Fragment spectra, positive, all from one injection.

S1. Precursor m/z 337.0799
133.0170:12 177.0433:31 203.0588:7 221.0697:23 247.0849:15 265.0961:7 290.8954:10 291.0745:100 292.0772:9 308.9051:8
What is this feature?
Likely metal adduct ion. (p = 0.57). tR 49 s.

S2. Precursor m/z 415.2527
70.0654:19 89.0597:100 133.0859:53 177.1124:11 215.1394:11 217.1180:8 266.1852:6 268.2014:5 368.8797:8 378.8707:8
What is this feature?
Low-mass fragments fit 89.0597 C4H9O2+, 70.0654 C4H8N+. Possible markers: 89.0597 (polyethylene glycol unit), 70.0654 (proline immonium). tR 49 s.

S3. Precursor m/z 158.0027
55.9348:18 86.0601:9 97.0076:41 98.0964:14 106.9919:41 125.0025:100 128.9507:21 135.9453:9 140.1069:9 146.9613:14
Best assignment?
No annotation. tR 50 s.

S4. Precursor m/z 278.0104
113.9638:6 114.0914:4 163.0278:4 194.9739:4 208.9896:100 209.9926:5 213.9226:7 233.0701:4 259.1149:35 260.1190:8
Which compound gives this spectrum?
Probably not a sample metabolite as such: iron adduct ion, FeC8H15N2O3Cl+. (p = 0.78). tR 50 s.

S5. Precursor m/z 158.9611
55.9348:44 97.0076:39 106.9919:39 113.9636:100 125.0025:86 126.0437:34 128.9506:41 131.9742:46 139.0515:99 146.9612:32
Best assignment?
Probably not a sample metabolite as such: iron adduct ion, FeC3H5NO3+. (p = 0.96). tR 51 s.

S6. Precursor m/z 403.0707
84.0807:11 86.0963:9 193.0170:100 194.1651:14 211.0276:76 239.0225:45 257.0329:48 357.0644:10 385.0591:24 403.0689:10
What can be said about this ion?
Candidate ion formulas, none certain: C17H15N4O6S+ 0.16. Losses from the precursor: H2O to 385.0591. Low-mass fragments fit 86.0963 C5H12N+, 84.0807 C5H10N+. tR 51 s.

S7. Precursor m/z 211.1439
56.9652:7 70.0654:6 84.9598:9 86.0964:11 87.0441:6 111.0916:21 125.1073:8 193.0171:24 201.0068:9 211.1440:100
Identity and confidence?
Likely formula C11H15NO2 ([M+NH4]+, ion C11H19N2O2+). (p = 0.76). tR 53 s.

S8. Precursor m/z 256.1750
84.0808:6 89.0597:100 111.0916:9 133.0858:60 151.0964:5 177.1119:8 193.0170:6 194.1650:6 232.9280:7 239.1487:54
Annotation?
Likely pentaethylene glycol, OCCOCCOCCOCCOCCO or a close isomer (C10H22O6, [M+NH4]+). (p = 0.73). tR 54 s.
Structure candidates for C10H22O6 [M+NH4]+, most likely first: pentaethylene glycol, OCCOCCOCCOCCOCCO (44%); not listed (56%)

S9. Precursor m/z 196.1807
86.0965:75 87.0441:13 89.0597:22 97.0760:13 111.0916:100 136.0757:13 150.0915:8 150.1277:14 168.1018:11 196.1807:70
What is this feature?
Best ion formula, uncertain: C11H22N3+. (p = 0.51). tR 54 s.
Structure candidates for C11H21N3 [M+H]+, most likely first: di(piperidin-1-yl)methanimine, N=C(N1CCCCC1)N1CCCCC1 (23%); not listed (77%)

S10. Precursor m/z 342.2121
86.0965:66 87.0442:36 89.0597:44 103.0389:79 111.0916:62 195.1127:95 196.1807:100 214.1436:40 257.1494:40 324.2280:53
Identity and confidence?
Best ion formula, uncertain: C14H32NO8+. (p = 0.76). tR 55 s.

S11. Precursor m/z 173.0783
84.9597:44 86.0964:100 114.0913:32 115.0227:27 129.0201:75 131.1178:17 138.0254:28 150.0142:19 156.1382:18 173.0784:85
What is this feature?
Not annotated. tR 55 s.

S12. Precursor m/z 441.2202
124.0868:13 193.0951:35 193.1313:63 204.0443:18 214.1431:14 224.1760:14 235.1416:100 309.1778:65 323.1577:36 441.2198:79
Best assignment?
Best ion formula, uncertain: C19H34N2NaO8+. Another ion of the same compound would help confirm this. (p = 0.66). tR 56 s.

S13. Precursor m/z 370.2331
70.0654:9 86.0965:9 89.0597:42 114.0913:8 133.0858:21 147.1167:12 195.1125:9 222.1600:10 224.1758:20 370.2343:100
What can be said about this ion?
Candidate ion formulas, none certain: C18H32N3O5+ 0.74. If right, neutral C18H31N3O5, [M+H]+. Losses from the precursor: C6H10O4 to 224.1758. Low-mass fragments fit 147.1167 C11H15+, 114.0913 C6H12NO+, 89.0597 C4H9O2+, 86.0965 C5H12N+, 70.0654 C4H8N+. Possible markers: 89.0597 (polyethylene glycol unit), 86.0965 (leucine or isoleucine immonium), 70.0654 (proline immonium). tR 56 s.

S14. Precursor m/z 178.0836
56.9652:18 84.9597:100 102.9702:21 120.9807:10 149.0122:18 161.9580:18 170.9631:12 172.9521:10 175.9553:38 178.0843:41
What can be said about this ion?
The ion is C8H13NNaO2+. Another ion of the same compound would help confirm this. Much of the strong signal is not assigned to this ion. tR 56 s.

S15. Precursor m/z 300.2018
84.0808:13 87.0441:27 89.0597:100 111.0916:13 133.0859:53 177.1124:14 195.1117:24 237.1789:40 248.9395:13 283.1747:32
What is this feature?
[M+NH4]+ of C12H26O7; best candidate, uncertain: Hexaethylene glycol, OCCOCCOCCOCCOCCOCCO. (p = 0.58). tR 57 s.
Structure candidates for C12H26O7 [M+NH4]+, most likely first: Hexaethylene glycol, OCCOCCOCCOCCOCCOCCO (58%); not listed (42%)

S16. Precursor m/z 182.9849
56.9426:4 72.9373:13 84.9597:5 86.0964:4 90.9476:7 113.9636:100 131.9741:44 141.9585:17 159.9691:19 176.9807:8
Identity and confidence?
Likely inorganic or metal-containing ion. (p = 0.80). tR 58 s.

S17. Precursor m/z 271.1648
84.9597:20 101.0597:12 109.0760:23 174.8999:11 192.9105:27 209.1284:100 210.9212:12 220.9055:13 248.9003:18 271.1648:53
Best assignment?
Likely formula C13H22N2O4 ([M+H]+, ion C13H23N2O4+). This scan alone may not settle the call. (p = 0.71). tR 58 s.

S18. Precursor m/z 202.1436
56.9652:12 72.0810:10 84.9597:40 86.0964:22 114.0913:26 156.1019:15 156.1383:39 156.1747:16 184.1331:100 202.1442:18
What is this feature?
Best ion formula, uncertain: C10H20NO3+. (p = 0.88). tR 58 s.

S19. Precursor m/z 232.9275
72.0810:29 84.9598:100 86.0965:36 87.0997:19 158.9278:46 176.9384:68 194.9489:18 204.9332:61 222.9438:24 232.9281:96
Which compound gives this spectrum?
Likely inorganic or metal-containing ion. (p = 0.80). tR 59 s.

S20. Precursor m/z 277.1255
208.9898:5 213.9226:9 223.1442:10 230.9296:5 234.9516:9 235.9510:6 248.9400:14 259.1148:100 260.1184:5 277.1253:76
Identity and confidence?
Best ion formula, uncertain: C10H22NaO7+. Another ion of the same compound would help confirm this. (p = 0.87). tR 60 s.

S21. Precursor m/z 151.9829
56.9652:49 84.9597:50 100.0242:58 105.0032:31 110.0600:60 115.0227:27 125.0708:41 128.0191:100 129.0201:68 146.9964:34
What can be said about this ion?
No confident match or formula. tR 60 s.

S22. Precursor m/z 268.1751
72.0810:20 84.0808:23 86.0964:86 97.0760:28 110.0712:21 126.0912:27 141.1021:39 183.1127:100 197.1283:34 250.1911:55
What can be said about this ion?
Best ion formula, uncertain: C11H26NO6+. The call may need more than this one scan. tR 60 s.

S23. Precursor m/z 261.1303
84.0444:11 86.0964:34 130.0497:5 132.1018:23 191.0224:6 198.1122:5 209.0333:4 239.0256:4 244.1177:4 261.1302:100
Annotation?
Low-mass fragments fit 132.1018 C6H14NO2+, 86.0964 C5H12N+, 84.0444 C4H6NO+. Possible markers: 86.0964 (leucine or isoleucine immonium), 84.0444 (glutamate or glutamine fragment). tR 61 s.

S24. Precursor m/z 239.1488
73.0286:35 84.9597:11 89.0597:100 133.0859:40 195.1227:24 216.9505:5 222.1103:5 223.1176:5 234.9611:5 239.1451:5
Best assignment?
Likely pentaethylene glycol, OCCOCCOCCOCCOCCO (C10H22O6, [M+H]+). (p = 0.86). tR 61 s.
Structure candidates for C10H22O6 [M+H]+, most likely first: pentaethylene glycol, OCCOCCOCCOCCOCCO (86%); not listed (14%)

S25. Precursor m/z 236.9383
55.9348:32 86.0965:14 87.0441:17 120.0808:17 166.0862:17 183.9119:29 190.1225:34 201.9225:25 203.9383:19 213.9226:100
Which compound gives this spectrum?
Likely inorganic or metal-containing ion. (p = 0.80). tR 61 s.

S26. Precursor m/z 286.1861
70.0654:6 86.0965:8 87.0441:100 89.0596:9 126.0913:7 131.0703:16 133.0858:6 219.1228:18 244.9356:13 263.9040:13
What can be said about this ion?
Best ion formula, uncertain: C11H28NO7+. (p = 0.69). tR 62 s.
Structure candidates for C11H24O7 [M+NH4]+, most likely first: COC(O)COCCOCCOCCOCCO (47%); not listed (53%)

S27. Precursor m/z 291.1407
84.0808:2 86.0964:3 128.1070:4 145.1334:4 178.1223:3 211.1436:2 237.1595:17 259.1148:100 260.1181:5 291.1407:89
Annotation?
Likely formula C11H24O7 ([M+Na]+, ion C11H24NaO7+). Another ion of the same compound would help confirm this. (p = 0.76). tR 62 s.

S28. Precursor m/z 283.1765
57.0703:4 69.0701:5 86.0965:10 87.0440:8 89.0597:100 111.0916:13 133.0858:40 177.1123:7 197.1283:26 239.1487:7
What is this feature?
Candidate ion formulas, none certain: C13H23N4O3+ 0.53. If right, neutral C13H22N4O3, [M+H]+. Low-mass fragments fit 111.0916 C6H11N2+, 89.0597 C4H9O2+, 86.0965 C5H12N+. Possible markers: 89.0597 (polyethylene glycol unit). tR 62 s.

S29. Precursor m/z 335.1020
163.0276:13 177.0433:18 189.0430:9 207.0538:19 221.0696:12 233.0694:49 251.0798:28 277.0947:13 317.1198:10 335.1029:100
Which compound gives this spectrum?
Likely metal adduct ion. (p = 0.61). tR 62 s.

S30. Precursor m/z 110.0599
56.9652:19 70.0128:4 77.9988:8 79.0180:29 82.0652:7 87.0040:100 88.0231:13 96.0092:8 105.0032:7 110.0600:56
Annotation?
Best ion formula, uncertain: C6H8NO+. This scan alone may not settle the call. Much of the strong signal is not assigned to this ion. tR 63 s.

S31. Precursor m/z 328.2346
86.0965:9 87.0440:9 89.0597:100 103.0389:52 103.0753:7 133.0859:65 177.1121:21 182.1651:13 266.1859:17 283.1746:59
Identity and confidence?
Low-mass fragments fit 103.0753 C5H11O2+, 103.0389 C4H7O3+, 89.0597 C4H9O2+, 87.0440 C4H7O2+, 86.0965 C5H12N+. Possible markers: 89.0597 (polyethylene glycol unit). tR 63 s.

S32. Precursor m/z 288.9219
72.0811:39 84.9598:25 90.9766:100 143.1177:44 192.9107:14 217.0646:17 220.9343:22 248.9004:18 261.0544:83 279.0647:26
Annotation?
Likely inorganic or metal-containing ion. This scan alone may not settle the call. (p = 0.74). tR 64 s.

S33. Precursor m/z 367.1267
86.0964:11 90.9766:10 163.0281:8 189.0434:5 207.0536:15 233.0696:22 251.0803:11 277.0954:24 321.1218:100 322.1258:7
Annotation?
Tentatively Tyr-Tyr, NC(Cc1ccc(O)cc1)C(=O)NC(Cc1ccc(O)cc1)C(=O)O or a related isomer (C18H20N2O5, [M+Na]+). Another ion of the same compound would help confirm this. (p = 0.53). tR 65 s.

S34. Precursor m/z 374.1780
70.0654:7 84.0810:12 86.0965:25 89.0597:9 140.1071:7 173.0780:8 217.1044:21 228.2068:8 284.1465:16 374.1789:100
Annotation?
Candidate ion formulas, none certain: C15H29NNaO8+ 0.14. Low-mass fragments fit 140.1071 C8H14NO+, 89.0597 C4H9O2+, 86.0965 C5H12N+, 84.0810 C5H10N+, 70.0654 C4H8N+. Possible markers: 89.0597 (polyethylene glycol unit), 86.0965 (leucine or isoleucine immonium), 84.0810 (lysine or pipecolate immonium). tR 65 s.

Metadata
Sample origin: Homo sapiens
Mass spectrometer: Q Exactive
Study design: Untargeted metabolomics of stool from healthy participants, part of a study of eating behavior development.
Clinical group: healthy
Method: C18 RP-UHPLC, Q Exactive, positive mode
Extract: ethanol-water (9:1)
Material: stool
Study: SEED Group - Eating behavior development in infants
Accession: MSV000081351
